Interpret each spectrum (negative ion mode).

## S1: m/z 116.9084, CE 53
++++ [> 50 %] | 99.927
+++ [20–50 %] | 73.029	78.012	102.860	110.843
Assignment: Likely inorganic or metal-containing ion. The spectrum may be mixed. Retention time: 1228 s.

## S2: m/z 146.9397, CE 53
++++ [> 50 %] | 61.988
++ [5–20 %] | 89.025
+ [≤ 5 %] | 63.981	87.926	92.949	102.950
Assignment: Likely inorganic or metal-containing ion. A better scan would help confirm this. The spectrum may be mixed. Retention time: 1300 s.

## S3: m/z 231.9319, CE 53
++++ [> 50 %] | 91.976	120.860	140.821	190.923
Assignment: Likely inorganic or metal-containing ion. Retention time: 1215 s.

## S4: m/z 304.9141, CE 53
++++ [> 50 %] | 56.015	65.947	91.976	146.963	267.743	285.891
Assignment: Likely inorganic or metal-containing ion. Retention time: 1225 s.

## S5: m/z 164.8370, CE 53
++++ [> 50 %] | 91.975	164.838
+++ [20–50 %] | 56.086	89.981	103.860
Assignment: Likely inorganic or metal-containing ion. Retention time: 1290 s.

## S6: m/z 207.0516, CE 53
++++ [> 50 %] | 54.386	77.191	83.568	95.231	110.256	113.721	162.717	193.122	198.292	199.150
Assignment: Best ion formula, uncertain: C8H7N4O3-. Another ion of the same compound would help confirm this. Much of the strong signal is not assigned to this ion. Retention time: 1270 s.

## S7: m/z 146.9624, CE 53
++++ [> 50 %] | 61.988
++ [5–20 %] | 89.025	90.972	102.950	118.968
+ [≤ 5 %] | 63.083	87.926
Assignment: No confident match or formula. The spectrum may be mixed. Retention time: 1237 s.

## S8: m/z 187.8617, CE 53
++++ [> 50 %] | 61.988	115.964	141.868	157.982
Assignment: Likely inorganic or metal-containing ion. Retention time: 1228 s.

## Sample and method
Source: Rattus norvegicus
MS platform: Thermo Q Exactive Orbitrap
Preparation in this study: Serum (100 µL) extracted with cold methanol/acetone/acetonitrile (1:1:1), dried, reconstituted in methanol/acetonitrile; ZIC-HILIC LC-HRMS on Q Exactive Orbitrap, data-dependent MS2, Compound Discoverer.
Run details: material: serum; treatment: fluoxetine; dose: 15 mg/kg/day; time: 3 weeks treatment; health: control (group housed)
Study: Potential serum metabolite markers and predictive features of depressive-like behavior and effective fluoxetine treatment in chronically socially isolated rats
Accession: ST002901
